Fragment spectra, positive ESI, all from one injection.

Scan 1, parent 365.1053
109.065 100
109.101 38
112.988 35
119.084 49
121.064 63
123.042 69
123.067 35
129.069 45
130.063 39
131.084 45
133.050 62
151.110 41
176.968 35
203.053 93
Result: Losses from the precursor: C6H10O5 to 203.053. Low-mass fragments fit 109.101 C8H13+. RT 6.2 min.

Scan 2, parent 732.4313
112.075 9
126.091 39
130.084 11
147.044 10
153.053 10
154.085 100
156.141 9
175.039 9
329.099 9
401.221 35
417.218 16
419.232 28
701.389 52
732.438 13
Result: Losses from the precursor: CH5N to 701.389. RT 6.2 min.

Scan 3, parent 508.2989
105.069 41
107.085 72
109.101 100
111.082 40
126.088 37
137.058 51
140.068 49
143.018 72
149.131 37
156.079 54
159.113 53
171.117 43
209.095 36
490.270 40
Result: Low-mass fragments fit 171.117 C13H15+, 109.101 C8H13+, 105.069 C8H9+. RT 6.3 min.

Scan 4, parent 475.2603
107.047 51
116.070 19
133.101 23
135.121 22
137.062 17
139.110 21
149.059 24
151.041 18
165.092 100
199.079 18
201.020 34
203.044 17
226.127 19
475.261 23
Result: Low-mass fragments fit 133.101 C10H13+, 116.070 C5H10NO2+. RT 6.3 min.

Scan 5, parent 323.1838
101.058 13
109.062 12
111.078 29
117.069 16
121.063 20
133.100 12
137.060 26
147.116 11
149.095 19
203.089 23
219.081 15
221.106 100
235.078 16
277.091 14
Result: Tentative composition C18H27O5+. This spectrum alone may not be enough to confirm it. Much of the strong signal is not assigned to this ion. RT 6.3 min.

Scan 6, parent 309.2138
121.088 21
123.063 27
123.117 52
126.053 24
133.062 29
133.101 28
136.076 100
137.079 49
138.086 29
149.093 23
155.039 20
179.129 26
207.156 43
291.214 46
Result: Low-mass fragments fit 123.117 C9H15+. RT 6.3 min.

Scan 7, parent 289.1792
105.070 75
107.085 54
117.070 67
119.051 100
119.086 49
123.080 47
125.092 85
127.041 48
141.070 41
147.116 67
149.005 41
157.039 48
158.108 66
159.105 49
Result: Tentative composition C18H25O3+. Much of the strong signal is not assigned to this ion. RT 6.3 min.

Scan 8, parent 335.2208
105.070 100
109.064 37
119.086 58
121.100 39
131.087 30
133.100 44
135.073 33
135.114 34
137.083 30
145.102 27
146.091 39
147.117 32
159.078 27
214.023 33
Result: C20H31O4+; most likely C20H30O4 as [M+H]+. No structure assigned. Confidence 0.82. RT 6.4 min.
Peak assignments: 105.070 C8H9+ | 109.064 C7H9O+ | 119.086 C9H11+ | 121.100 C9H13+ | 133.100 C10H13+ | 145.102 C11H13+ (C9H18O4 lost) | 147.117 C11H15+ (C9H16O4 lost)

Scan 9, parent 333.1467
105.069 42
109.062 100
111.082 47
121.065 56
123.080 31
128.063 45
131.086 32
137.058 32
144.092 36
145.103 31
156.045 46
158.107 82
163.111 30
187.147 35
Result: Low-mass fragments fit 131.086 C10H11+, 121.065 C8H9O+, 105.069 C8H9+. RT 6.4 min.

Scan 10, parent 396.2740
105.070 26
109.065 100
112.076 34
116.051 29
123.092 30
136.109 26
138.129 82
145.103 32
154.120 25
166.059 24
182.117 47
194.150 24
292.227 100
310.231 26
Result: Tentative composition C22H38NO5+. Confidence 0.87. RT 6.4 min.
Peak assignments: 105.070 C8H9+ | 109.065 C7H9O+ | 182.117 C10H16NO2+ | 292.227 C18H30NO2+ (C4H8O3 lost)

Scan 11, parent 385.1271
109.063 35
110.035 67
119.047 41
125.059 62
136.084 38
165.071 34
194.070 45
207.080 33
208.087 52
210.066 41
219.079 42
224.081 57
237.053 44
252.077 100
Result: No annotation. RT 6.5 min.

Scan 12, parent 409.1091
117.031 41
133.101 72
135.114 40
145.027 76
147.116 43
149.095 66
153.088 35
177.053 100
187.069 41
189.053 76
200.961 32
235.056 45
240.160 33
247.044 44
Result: Low-mass fragments fit 133.101 C10H13+. RT 6.5 min.

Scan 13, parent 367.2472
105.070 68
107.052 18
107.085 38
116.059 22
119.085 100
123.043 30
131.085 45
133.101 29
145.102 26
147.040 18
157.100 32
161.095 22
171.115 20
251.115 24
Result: Tentative composition C21H35O5+. Confidence 0.85. RT 6.5 min.
Peak assignments: 105.070 C8H9+ | 107.085 C8H11+ | 119.085 C9H11+ | 123.043 C7H7O2+ | 131.085 C10H11+ | 133.101 C10H13+ | 145.102 C11H13+ | 157.100 C12H13+ | 161.095 C11H13O+ | 171.115 C13H15+ (C8H20O5 lost)

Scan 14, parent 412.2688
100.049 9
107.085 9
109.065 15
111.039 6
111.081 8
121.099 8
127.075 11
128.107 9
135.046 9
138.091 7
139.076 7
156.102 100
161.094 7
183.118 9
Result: Tentative composition C22H38NO6+. Confidence 0.57. RT 6.5 min.
Peak assignments: 107.085 C8H11+ | 109.065 C7H9O+ | 111.081 C7H11O+ | 121.099 C9H13+ | 127.075 C7H11O2+ | 128.107 C7H14NO+ | 138.091 C8H12NO+ | 139.076 C8H11O2+ | 156.102 C8H14NO2+ | 161.094 C11H13O+ | 183.118 C14H15+

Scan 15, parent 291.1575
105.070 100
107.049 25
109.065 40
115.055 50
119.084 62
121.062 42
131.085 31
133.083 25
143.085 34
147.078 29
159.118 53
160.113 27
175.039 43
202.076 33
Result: Tentative composition C17H23O4+. Confidence 0.80. RT 6.5 min.
Structure candidates for C17H22O4 [M+H]+, most likely first: CC(=O)OC1C2CC(C)(C)CC2=C(C=O)C2(C=O)CC12C (0.10) | other (0.90)
Peak assignments: 105.070 C8H9+ (C9H14O4 lost) | 107.049 C7H7O+ (C10H16O3 lost) | 109.065 C7H9O+ (C10H14O3 lost) | 115.055 C9H7+ (C8H16O4 lost) | 119.084 C9H11+ (C8H12O4 lost) | 131.085 C10H11+ (C7H12O4 lost) | 143.085 C11H11+ (C6H12O4 lost) | 159.118 C12H15+ (C5H8O4 lost) | 175.039 C10H7O3+ (C7H16O lost)

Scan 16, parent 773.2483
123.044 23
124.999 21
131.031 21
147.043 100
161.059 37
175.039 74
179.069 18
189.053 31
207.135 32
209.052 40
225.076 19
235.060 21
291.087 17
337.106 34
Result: Tentative composition C34H45O20+. Confidence 0.81. RT 6.6 min.
Peak assignments: 123.044 C7H7O2+ | 147.043 C9H7O2+ | 161.059 C10H9O2+ | 175.039 C10H7O3+ | 179.069 C10H11O3+ | 189.053 C11H9O3+ | 225.076 C11H13O5+ | 235.060 C12H11O5+ | 291.087 C15H15O6+ | 337.106 C20H17O5+

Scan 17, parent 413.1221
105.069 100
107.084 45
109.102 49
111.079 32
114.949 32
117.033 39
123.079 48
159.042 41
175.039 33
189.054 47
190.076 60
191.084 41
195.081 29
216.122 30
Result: Low-mass fragments fit 109.102 C8H13+, 105.069 C8H9+. RT 6.6 min.

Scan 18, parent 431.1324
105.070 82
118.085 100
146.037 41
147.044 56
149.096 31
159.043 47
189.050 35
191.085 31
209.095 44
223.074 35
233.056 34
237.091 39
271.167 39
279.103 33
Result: Low-mass fragments fit 118.085 C5H12NO2+, 105.070 C8H9+. RT 6.6 min.

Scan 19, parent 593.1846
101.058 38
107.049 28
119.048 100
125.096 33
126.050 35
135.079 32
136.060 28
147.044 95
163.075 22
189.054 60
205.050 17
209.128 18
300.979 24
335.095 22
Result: Tentative composition C28H33O14+. Confidence 0.80. RT 6.6 min.
Peak assignments: 101.058 C5H9O2+ | 107.049 C7H7O+ | 119.048 C8H7O+ | 125.096 C8H13O+ | 135.079 C9H11O+ | 147.044 C9H7O2+ | 163.075 C10H11O2+ | 189.054 C11H9O3+ | 205.050 C11H9O4+ | 335.095 C13H19O10+

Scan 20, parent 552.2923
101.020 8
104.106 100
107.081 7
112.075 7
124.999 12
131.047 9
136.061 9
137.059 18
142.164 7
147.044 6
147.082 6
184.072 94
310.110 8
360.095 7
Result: Low-mass fragments fit 104.106 C5H14NO+. Often a marker: 104.106 (choline); isomers are possible. RT 6.6 min.

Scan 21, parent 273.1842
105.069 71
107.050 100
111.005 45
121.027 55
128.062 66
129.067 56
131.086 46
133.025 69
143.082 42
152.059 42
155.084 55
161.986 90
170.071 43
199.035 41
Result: Tentative composition C18H25O2+. Much of the strong signal is not assigned to this ion. RT 6.7 min.

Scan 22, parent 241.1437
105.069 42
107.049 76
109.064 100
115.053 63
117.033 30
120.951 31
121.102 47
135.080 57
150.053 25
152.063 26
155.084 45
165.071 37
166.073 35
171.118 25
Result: Low-mass fragments fit 121.102 C9H13+, 105.069 C8H9+. Tentative formulas, best first: C13H21O4+ (score 0.44, explains 58%). RT 6.7 min.

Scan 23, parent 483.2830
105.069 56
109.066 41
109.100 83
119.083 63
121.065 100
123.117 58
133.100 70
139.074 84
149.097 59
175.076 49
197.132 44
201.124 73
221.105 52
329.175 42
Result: Low-mass fragments fit 123.117 C9H15+, 105.069 C8H9+. RT 6.7 min.

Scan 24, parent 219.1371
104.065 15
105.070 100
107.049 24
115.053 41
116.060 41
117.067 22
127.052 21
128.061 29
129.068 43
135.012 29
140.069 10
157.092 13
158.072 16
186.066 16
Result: Ion formula C14H19O2+; adduct and structure open. Much of the strong signal is not assigned to this ion. RT 6.7 min.

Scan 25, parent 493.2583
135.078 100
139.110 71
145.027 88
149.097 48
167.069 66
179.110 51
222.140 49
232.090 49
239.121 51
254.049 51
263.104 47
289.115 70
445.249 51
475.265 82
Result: Unknown. RT 6.8 min.

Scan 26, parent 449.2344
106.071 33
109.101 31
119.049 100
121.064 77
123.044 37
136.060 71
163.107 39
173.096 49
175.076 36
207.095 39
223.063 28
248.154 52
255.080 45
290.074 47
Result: Low-mass fragments fit 109.101 C8H13+. RT 6.8 min.

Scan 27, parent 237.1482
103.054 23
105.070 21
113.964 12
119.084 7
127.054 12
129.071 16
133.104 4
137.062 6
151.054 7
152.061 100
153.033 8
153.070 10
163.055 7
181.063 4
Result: Tentative composition C14H21O3+. RT 6.8 min.

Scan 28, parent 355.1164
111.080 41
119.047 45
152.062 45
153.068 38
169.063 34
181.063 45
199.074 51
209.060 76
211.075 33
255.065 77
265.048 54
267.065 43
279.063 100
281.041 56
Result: C20H19O6+; most likely C20H18O6 as [M+H]+. No structure assigned. Confidence 0.78. RT 6.8 min.
Structure candidates for C20H18O6 [M+H]+, most likely first: CC1(C)Oc2ccc(-c3coc4cc(O)ccc4c3=O)cc2C(O)C1O (0.13) | CCOC(CC=O)Oc1ccc2c(=O)c(-c3ccc(O)cc3)coc2c1 (0.06) | 5-[3-(4-hydroxyphenyl)-4-oxochromen-7-yl]oxypentanoic acid, O=C(O)CCCCOc1ccc2c(=O)c(-c3ccc(O)cc3)coc2c1 (0.05) | other (0.76)
Peak assignments: 111.080 C7H11O+ | 169.063 C12H9O+ (C8H10O5 lost) | 181.063 C13H9O+ (C7H10O5 lost) | 199.074 C13H11O2+ (C7H8O4 lost) | 209.060 C14H9O2+ (C6H10O4 lost) | 211.075 C14H11O2+ (C6H8O4 lost) | 255.065 C15H11O4+ (C5H8O2 lost) | 265.048 C16H9O4+ (C4H10O2 lost) | 267.065 C16H11O4+ (C4H8O2 lost) | 279.063 C17H11O4+ (C3H8O2 lost) | 281.041 C16H9O5+ (C4H10O lost)

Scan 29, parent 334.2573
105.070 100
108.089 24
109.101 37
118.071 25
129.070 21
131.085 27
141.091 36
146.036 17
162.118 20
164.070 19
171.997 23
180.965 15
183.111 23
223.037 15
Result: Low-mass fragments fit 131.085 C10H11+, 129.070 C10H9+, 109.101 C8H13+, 105.070 C8H9+. Tentative formulas, best first: C17H36NO5+ (score 0.16, explains 51%). RT 6.8 min.

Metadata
Organism or sample type: Oldenlandia diffusa
Mass spectrometer: 6545 Q-TOF LC/MS
Preparation in this study: 50% ethanol extract; LC-Q-TOF (Agilent 6545), positive ion mode, data-dependent acquisition.
Extract: 50% ethanol
Material: herbal medicine (traditional Chinese medicine) extract
Project: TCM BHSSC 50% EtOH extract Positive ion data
